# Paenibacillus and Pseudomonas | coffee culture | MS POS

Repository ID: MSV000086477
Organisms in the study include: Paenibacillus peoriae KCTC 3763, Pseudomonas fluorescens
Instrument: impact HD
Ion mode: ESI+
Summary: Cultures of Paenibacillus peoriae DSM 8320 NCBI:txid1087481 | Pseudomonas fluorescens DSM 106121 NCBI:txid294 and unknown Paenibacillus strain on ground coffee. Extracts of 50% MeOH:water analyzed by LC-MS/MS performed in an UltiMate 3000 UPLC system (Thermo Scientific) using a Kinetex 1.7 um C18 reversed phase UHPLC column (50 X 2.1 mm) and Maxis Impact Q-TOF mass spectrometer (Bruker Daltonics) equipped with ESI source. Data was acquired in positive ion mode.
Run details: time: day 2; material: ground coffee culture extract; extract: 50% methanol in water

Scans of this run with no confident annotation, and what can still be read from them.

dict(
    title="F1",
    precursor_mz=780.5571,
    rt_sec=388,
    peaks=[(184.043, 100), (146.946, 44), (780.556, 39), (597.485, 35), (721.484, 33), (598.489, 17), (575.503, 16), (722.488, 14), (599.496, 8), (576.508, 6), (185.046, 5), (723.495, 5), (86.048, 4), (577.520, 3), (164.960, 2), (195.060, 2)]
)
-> Tentatively the lipid PC 34:2 (C42H80NO8P, [M+Na]+). (p = 0.50).
Peak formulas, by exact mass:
- 146.946 = CHNaO5P+
- 723.495 = C39H73NaO8P+
- 780.556 = precursor

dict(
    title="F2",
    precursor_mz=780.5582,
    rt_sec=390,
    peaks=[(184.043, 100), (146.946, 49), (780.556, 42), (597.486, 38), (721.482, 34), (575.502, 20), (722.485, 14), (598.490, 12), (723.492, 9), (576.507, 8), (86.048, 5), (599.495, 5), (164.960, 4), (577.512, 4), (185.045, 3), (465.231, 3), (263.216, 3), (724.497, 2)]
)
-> Tentatively the lipid PC 34:2 (C42H80NO8P, [M+Na]+). (p = 0.50).
Peak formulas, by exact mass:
- 146.946 = CHNaO5P+
- 721.482 = C39H71NaO8P+
- 723.492 = C39H73NaO8P+
- 780.556 = precursor

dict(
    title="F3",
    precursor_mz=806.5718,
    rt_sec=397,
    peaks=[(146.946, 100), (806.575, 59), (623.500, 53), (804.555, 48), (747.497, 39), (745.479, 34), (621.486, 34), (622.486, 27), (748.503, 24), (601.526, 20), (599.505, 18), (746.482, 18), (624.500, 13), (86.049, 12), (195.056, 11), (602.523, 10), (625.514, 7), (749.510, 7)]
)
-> Tentative composition C46H81NO8P+.

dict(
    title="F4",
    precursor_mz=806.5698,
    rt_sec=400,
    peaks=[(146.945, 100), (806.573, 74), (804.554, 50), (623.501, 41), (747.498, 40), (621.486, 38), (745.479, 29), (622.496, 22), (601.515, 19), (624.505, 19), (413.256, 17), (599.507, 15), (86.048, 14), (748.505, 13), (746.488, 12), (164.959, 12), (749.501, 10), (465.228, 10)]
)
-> Tentative composition C46H81NO8P+. (p = 0.72).
Peak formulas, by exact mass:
- 164.959 = C3H2O6P+
- 599.507 = C39H67O4+
- 746.488 = C43H71O8P+•
- 747.498 = C43H72O8P+
- 748.505 = C43H73O8P+•
- 806.573 = precursor

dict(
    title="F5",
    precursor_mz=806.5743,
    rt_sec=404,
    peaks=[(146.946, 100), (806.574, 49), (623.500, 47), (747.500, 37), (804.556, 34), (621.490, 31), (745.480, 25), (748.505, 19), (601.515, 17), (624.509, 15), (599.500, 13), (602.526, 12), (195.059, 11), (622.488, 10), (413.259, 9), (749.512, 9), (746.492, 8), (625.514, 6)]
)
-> Tentative composition C46H81NO8P+. (p = 0.72).
Peak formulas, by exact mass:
- 599.500 = C39H67O4+
- 747.500 = C43H72O8P+
- 748.505 = C43H73O8P+•
- 749.512 = C43H74O8P+
- 806.574 = precursor

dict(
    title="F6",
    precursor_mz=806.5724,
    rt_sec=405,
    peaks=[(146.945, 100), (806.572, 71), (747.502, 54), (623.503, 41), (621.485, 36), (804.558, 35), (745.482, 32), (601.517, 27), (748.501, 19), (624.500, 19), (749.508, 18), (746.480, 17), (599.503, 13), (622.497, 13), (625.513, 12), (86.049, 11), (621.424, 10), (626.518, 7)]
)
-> Tentative composition C46H81NO8P+.

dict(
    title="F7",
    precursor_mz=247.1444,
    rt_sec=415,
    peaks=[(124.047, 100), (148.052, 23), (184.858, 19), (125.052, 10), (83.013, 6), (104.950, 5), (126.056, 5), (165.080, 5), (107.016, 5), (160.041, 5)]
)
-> Small ions: 126.056 C6H8NO2+, 83.013 C4H3O2+.

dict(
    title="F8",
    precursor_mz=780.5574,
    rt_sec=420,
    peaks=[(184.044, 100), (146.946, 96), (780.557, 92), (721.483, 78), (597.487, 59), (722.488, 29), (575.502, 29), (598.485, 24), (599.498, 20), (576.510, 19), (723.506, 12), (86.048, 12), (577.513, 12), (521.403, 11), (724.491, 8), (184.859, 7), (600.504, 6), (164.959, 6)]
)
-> Tentative composition C42H80NNaO8P+. Class: Glycerophospholipids. (p = 0.59).
Peak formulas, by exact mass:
- 146.946 = CHNaO5P+
- 164.959 = C3H2O6P+
- 721.483 = C39H71NaO8P+
- 780.557 = precursor

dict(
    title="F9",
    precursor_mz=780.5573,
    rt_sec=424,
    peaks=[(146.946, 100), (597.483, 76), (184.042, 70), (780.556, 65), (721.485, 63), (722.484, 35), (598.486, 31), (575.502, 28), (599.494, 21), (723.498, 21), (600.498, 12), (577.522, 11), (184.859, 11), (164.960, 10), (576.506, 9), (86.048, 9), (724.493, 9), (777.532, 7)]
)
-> Tentative composition C42H80NNaO8P+. (p = 0.59).
Peak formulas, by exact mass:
- 146.946 = CHNaO5P+
- 722.484 = C39H72NaO8P+•
- 724.493 = C38H72NNaO8P+
- 780.556 = precursor

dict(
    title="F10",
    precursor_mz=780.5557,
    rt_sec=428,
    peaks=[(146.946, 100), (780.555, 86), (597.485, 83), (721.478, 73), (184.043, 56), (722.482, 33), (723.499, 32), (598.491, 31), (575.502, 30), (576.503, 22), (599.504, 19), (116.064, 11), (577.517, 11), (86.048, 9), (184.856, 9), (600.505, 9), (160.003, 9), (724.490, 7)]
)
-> Tentative composition C42H80NNaO8P+. (p = 0.59).
Peak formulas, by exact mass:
- 146.946 = CHNaO5P+
- 721.478 = C39H71NaO8P+
- 724.490 = C38H72NNaO8P+
- 780.555 = precursor

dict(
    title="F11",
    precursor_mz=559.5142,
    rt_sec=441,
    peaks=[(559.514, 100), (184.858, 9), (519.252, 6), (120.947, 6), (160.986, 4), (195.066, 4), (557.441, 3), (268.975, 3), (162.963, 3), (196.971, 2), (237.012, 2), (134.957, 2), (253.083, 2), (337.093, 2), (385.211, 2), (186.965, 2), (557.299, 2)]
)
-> Likely inorganic or metal-containing ion. This scan alone may not settle the call. (p = 0.68)

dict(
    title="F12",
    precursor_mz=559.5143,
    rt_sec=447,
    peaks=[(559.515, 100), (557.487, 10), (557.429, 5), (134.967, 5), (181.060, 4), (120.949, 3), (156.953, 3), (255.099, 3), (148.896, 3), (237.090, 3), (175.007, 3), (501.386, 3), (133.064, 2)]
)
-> Likely inorganic or metal-containing ion. This scan alone may not settle the call. (p = 0.73)

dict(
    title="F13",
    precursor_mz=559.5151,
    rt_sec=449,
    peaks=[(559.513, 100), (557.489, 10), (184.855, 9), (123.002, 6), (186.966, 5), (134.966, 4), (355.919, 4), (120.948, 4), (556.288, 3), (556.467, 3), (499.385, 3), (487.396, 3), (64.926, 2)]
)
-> Likely inorganic or metal-containing ion. This scan alone may not settle the call. (p = 0.73)

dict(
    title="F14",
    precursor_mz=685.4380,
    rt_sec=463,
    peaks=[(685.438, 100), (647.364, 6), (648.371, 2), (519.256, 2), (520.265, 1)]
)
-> Tentative composition C42H63NaO4P+. Another ion of the same compound would help confirm this.

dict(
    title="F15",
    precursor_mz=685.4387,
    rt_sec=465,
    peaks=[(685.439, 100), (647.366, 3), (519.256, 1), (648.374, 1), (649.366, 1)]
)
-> Tentative composition C42H63NaO4P+. Another ion of the same compound would help confirm this.
